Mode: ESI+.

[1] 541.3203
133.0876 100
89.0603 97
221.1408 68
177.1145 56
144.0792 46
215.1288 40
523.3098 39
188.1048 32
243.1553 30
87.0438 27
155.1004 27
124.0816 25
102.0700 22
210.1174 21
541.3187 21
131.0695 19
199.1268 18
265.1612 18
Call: Composition C25H49O12+; not identified further. A better scan would help confirm this. Some main peaks are unassigned, so the spectrum may be mixed. RT = 3.8 min

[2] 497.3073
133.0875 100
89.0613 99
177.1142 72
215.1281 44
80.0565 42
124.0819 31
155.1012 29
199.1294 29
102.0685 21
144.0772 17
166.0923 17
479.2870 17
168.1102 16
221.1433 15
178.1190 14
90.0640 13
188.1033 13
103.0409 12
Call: Ion formula probably C27H45O8+. A better scan would help confirm this. Some main peaks are unassigned, so the spectrum may be mixed. RT = 3.8 min

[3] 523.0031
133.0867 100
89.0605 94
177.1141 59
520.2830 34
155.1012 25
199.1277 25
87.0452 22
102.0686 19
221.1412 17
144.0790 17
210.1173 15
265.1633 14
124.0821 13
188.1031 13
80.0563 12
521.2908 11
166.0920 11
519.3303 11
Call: By mass alone: 89.0605 C4H9O2+. No confident formula. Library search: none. RT = 3.8 min

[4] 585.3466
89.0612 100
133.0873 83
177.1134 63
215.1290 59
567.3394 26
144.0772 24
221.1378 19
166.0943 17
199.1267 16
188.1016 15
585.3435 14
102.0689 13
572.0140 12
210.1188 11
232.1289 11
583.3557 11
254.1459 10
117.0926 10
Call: Ion formula probably C27H53O13+. A better scan would help confirm this. RT = 3.9 min

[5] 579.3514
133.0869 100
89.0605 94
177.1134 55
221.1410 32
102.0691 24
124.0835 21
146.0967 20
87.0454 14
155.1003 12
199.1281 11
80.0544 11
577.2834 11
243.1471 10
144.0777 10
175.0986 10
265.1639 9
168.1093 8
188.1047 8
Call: Ion formula probably C32H51O9+. A better scan would help confirm this. RT = 3.9 min

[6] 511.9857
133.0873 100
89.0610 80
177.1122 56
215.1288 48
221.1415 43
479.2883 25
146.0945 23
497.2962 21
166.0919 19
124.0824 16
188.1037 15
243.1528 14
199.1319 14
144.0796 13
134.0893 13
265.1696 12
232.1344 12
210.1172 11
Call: No confident formula. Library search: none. RT = 3.8 min

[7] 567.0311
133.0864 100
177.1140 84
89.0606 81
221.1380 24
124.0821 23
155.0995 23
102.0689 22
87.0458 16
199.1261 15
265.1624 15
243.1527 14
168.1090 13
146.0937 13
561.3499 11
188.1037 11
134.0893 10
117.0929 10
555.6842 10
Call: No confident formula. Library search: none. RT = 3.9 min

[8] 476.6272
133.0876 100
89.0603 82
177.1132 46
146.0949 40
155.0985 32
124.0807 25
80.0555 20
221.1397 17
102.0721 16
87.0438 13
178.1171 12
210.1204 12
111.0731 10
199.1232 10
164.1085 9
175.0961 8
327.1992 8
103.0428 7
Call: By mass alone: 89.0603 C4H9O2+, 87.0438 C4H7O2+. No confident formula. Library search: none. RT = 3.7 min

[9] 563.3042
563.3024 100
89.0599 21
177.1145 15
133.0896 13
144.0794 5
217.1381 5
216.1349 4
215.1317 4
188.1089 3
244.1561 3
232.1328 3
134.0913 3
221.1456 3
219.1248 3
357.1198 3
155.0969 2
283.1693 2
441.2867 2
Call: Ion formula probably C27H47O12+. A better scan would help confirm this. RT = 3.8 min

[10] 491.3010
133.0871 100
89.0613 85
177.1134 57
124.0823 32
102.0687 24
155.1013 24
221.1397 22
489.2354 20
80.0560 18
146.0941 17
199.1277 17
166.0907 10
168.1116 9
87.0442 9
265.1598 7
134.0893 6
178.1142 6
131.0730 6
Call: Ion formula probably C28H43O7+. A better scan would help confirm this. RT = 3.8 min

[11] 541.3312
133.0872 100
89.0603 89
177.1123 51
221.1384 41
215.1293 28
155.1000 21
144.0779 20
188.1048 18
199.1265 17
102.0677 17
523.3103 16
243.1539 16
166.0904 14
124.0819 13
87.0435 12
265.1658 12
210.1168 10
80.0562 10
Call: By mass alone: 89.0603 C4H9O2+, 87.0435 C4H7O2+. No confident formula. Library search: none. RT = 3.8 min

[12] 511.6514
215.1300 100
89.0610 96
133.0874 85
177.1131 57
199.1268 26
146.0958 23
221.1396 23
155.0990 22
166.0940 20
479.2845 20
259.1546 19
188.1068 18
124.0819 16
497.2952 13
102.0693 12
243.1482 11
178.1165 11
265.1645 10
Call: By mass alone: 146.0958 C10H12N+. No confident formula. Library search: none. RT = 3.8 min

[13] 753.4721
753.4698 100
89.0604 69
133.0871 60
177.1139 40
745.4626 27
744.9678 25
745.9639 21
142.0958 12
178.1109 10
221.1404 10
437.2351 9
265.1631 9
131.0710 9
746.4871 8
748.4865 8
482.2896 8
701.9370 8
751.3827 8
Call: By mass alone: 131.0710 C6H11O3+, 89.0604 C4H9O2+. No confident formula. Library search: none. RT = 3.8 min

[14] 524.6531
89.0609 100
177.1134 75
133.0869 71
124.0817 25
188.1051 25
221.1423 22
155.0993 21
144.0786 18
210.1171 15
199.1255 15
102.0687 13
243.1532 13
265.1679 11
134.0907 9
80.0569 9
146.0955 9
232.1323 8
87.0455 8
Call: By mass alone: 146.0955 C10H12N+. No confident formula. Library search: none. RT = 3.8 min

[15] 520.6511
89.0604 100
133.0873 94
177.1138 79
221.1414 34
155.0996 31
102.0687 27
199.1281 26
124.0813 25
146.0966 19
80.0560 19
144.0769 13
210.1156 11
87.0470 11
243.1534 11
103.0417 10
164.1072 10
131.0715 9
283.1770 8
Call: By mass alone: 164.1072 C10H14NO+, 146.0966 C10H12N+, 89.0604 C4H9O2+. No confident formula. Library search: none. RT = 3.8 min

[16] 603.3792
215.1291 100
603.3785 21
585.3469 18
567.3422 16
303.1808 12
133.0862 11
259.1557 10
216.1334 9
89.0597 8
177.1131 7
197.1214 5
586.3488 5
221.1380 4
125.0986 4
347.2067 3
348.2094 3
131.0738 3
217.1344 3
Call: By mass alone: 89.0597 C4H9O2+. No confident formula. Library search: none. RT = 3.9 min

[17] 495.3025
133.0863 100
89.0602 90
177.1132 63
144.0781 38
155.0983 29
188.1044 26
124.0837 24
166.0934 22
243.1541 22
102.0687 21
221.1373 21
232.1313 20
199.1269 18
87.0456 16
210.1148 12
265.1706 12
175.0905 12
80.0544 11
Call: By mass alone: 89.0602 C4H9O2+. No confident formula. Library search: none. RT = 3.7 min

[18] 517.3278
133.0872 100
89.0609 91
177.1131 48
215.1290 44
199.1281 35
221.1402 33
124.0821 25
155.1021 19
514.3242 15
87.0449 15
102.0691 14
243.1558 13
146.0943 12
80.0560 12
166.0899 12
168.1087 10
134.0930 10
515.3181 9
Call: Ion formula probably C27H50O7P+. A better scan would help confirm this. RT = 3.8 min

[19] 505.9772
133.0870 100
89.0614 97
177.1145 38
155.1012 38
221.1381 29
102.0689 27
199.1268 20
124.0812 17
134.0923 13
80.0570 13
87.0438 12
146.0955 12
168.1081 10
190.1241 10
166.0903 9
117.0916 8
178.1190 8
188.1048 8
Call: By mass alone: 146.0955 C10H12N+, 117.0916 C6H13O2+, 87.0438 C4H7O2+. No confident formula. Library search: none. RT = 3.8 min

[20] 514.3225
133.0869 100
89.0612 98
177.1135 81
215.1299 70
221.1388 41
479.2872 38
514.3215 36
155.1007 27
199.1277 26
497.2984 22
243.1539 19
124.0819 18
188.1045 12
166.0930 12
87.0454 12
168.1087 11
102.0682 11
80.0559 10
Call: Ion formula probably C23H48NO11+. A better scan would help confirm this. RT = 3.8 min

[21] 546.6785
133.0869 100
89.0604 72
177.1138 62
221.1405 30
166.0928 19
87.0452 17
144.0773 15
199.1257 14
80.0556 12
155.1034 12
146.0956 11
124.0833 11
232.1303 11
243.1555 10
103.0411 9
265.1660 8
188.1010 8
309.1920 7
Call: By mass alone: 146.0956 C10H12N+, 89.0604 C4H9O2+. No confident formula. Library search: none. RT = 3.8 min

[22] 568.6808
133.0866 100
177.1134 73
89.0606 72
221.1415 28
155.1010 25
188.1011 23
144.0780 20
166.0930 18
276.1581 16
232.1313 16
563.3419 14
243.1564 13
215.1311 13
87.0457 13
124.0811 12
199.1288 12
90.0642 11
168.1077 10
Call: No confident formula. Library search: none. RT = 3.9 min

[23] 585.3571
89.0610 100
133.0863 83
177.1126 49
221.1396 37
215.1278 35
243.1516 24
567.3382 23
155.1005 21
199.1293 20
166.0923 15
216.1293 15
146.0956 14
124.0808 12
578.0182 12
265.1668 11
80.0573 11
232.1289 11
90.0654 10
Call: By mass alone: 146.0956 C10H12N+. No confident formula. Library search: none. RT = 3.9 min

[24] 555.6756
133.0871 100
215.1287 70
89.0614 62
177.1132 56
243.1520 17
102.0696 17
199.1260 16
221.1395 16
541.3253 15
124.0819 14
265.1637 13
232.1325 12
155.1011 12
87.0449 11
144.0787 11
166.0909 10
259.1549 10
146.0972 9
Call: By mass alone: 146.0972 C10H12N+, 87.0449 C4H7O2+. No confident formula. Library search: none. RT = 3.8 min

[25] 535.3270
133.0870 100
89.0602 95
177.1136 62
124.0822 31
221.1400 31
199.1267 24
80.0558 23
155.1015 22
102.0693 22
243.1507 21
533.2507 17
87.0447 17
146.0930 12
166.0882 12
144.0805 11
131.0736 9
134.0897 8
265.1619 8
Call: Ion formula probably C30H47O8+. A better scan would help confirm this. RT = 3.8 min

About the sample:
Sample origin: Homo sapiens
Instrument: maXis
Study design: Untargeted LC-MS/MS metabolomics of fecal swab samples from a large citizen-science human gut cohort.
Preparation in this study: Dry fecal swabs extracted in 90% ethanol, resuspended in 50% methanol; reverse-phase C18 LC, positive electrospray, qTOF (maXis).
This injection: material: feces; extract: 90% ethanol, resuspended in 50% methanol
Project: AmericanGut3K dataset
